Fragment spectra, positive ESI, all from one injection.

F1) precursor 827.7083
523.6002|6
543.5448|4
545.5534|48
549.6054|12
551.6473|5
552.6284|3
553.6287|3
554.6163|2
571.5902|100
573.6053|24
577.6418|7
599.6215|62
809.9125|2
The ion is C51H96NaO6+. A better scan would help confirm this. Retention 4231 s.

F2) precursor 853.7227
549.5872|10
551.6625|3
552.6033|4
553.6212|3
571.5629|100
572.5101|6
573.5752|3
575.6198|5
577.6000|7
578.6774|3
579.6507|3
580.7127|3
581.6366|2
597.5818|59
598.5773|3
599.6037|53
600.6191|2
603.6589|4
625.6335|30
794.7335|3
The ion is C53H98NaO6+. A better scan would help confirm this. Retention 4232 s.

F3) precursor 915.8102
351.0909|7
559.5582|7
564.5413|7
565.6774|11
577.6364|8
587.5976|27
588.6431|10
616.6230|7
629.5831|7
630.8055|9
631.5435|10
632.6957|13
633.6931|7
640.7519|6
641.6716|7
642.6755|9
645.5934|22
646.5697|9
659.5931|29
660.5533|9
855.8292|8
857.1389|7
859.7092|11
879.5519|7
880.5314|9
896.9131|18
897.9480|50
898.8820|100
Ion formula probably C57H107N2O6+. This ion alone may not settle the call. Retention 4235 s.

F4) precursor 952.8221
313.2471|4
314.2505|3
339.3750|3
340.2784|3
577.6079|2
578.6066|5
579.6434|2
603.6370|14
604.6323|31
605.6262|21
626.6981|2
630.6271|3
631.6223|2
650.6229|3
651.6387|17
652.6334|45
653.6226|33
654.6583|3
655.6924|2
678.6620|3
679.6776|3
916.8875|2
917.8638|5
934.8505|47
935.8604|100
Ion formula probably C61H108NO6+. The selected precursor is its M+2 isotope peak. Retention 4236 s.

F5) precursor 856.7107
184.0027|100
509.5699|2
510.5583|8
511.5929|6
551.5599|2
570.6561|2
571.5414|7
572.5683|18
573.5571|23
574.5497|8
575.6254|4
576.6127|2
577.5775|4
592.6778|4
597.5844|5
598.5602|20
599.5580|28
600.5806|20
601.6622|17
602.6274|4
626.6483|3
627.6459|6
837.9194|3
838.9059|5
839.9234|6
Ion formula probably C50H99NO7P+. A better scan would help confirm this. Retention 4238 s.

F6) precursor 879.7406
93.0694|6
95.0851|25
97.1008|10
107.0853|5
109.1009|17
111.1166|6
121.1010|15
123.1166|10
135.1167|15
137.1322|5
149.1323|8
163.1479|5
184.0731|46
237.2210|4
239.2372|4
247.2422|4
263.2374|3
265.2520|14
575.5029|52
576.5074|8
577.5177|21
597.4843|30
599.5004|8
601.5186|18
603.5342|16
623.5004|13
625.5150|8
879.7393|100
Small ions: 163.1479 C12H19+, 149.1323 C11H17+, 137.1322 C10H17+, 135.1167 C10H15+, 123.1166 C9H15+, 121.1010 C9H13+, 111.1166 C8H15+, 109.1009 C8H13+, 107.0853 C8H11+, 97.1008 C7H13+, 95.0851 C7H11+, 93.0694 C7H9+. Retention 4238 s.

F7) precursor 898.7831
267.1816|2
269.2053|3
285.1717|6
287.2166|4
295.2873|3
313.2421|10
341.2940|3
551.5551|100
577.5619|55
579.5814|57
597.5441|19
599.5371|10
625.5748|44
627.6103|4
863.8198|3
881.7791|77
The ion is C57H104NO6+. A better scan would help confirm this. Retention 4242 s.
Annotated peaks: 551.5551 C40H71+; 597.5441 C37H73O5+; 599.5371 C40H71O3+; 625.5748 C39H77O5+; 881.7791 C57H103NO5+•

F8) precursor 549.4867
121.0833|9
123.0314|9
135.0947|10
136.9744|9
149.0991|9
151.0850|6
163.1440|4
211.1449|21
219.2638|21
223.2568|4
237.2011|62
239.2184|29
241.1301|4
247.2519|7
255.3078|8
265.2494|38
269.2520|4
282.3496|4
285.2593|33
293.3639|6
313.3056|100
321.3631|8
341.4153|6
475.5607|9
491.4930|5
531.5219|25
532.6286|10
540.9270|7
The ion is C35H65O4+. A better scan would help confirm this. Retention 4244 s.

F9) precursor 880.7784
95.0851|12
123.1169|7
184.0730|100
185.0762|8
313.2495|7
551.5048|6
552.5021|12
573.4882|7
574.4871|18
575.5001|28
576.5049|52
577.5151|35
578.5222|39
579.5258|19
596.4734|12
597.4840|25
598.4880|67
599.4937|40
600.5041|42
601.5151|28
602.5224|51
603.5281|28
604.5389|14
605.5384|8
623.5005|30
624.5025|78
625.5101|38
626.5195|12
Small ions: 123.1169 C9H15+, 95.0851 C7H11+. Retention 4246 s.

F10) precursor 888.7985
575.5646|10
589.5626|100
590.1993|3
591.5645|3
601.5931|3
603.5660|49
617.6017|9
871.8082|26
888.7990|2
Ion formula probably C56H106NO6+. A better scan would help confirm this. Retention 4253 s.

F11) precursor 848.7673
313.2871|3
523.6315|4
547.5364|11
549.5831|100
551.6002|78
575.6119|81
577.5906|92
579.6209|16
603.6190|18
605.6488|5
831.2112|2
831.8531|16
Ion formula probably C53H102NO6+. Retention 4253 s.
Annotated peaks: 575.6119 C40H79O+; 577.5906 C39H77O2+

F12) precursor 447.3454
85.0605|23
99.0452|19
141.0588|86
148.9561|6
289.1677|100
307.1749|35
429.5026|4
Ion formula probably C28H47O4+. A better scan would help confirm this. Much of the strong signal is not assigned to this ion. Retention 4258 s.

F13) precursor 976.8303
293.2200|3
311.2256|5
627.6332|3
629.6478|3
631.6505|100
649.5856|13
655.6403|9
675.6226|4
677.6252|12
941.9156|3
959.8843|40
Ion formula probably C63H110NO6+. Retention 4259 s.

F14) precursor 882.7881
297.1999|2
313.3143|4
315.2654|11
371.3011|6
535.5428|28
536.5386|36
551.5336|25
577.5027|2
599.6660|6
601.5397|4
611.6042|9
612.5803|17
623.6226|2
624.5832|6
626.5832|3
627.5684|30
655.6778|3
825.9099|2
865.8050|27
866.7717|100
Ion formula probably C57H104NO5+. Retention 4260 s.
Annotated peaks: 535.5428 C36H71O2+; 536.5386 C35H70NO2+; 627.5684 C42H75O3+; 866.7717 C57H102O5+•

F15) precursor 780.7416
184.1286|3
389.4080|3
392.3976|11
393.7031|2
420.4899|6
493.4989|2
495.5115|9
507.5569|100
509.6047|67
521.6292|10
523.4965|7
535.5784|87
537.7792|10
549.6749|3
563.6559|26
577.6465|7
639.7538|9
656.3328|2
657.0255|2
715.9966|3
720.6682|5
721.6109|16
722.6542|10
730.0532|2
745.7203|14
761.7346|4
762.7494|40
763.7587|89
Ion formula probably C49H98NO5+. Retention 4261 s.

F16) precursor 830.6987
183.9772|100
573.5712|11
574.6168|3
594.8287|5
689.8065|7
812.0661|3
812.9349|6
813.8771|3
Ion formula probably C48H97NO7P+. A better scan would help confirm this. Retention 4262 s.

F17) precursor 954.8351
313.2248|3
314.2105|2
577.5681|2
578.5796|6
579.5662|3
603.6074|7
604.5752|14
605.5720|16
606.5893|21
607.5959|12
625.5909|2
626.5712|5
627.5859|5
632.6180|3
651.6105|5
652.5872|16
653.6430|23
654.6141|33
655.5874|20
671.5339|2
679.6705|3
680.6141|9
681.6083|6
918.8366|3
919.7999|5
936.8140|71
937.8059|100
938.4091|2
Ion formula probably C61H110NO6+. The selected precursor is its M+2 isotope peak. Retention 4266 s.

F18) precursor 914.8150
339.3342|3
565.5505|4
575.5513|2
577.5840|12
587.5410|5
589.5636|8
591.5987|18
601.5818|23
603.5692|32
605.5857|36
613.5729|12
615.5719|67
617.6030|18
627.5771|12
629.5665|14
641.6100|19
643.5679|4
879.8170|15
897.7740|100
Ion formula probably C58H108NO6+. A better scan would help confirm this. Retention 4267 s.

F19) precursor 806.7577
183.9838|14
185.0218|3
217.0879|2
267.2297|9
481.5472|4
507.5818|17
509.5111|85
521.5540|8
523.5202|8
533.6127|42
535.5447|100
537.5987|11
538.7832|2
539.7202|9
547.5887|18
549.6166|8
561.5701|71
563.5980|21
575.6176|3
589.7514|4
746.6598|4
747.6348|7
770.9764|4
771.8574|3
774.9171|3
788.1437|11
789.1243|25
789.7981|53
Ion formula probably C51H100NO5+. Retention 4268 s.

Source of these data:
Organism or sample type: Homo sapiens
MS platform: LTQ Orbitrap Velos
Sample metadata: time: 7 hours; treatment: MERS-CoV delta16 mutant infection; material: Calu-3 2B4 cells; method: lipidomics, positive mode
Dataset: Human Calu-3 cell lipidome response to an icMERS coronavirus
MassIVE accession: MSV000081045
